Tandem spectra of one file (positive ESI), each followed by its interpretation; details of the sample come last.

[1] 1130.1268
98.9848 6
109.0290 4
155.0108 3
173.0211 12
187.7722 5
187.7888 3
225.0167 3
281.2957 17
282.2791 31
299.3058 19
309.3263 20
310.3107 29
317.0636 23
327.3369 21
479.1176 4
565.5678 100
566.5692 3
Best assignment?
The ion is C72H145N4O4+. This ion alone may not settle the call. RT = 22.7 min

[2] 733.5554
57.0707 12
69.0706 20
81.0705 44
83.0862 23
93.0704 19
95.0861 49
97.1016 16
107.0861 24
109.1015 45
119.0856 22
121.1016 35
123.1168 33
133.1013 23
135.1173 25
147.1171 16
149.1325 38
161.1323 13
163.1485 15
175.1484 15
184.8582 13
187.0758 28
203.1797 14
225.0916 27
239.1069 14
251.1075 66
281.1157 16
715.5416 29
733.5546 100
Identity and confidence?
Best ion formula, uncertain: C51H73O3+. RT = 22.7 min.
Annotated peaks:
- 57.0707 = C4H9+
- 69.0706 = C5H9+
- 81.0705 = C6H9+
- 83.0862 = C6H11+
- 93.0704 = C7H9+
- 95.0861 = C7H11+
- 97.1016 = C7H13+
- 107.0861 = C8H11+
- 109.1015 = C8H13+
- 119.0856 = C9H11+
- 121.1016 = C9H13+
- 123.1168 = C9H15+
- 133.1013 = C10H13+
- 135.1173 = C10H15+
- 147.1171 = C11H15+
- 149.1325 = C11H17+
- 161.1323 = C12H17+
- 163.1485 = C12H19+
- 175.1484 = C13H19+
- 187.0758 = C12H11O2+
- 203.1797 = C15H23+
- 225.0916 = C15H13O2+
- 239.1069 = C16H15O2+
- 251.1075 = C17H15O2+
- 733.5546 = C51H73O3+ precursor

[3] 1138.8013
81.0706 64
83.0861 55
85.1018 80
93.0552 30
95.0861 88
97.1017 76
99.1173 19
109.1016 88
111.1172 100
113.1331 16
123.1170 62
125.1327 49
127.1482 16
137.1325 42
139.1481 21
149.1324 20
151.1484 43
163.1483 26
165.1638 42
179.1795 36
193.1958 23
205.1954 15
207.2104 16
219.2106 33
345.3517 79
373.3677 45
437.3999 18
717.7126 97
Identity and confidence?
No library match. No confident formula. Low-mass fragments fit 151.1484 C11H19+, 125.1327 C9H17+, 123.1170 C9H15+, 113.1331 C8H17+, 111.1172 C8H15+, 109.1016 C8H13+, 99.1173 C7H15+, 97.1017 C7H13+, 95.0861 C7H11+, 93.0552 C3H9O3+, 85.1018 C6H13+, 83.0861 C6H11+, 81.0706 C6H9+. RT = 22.7 min

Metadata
Organism or sample type: Halapricum desulfurican
Mass spectrometer: Q Exactive
Sample: strain: HSR12-1; material: archaeal cells, intact polar lipids
Title: Lipidome of archaea From Hypersaline Lakes1
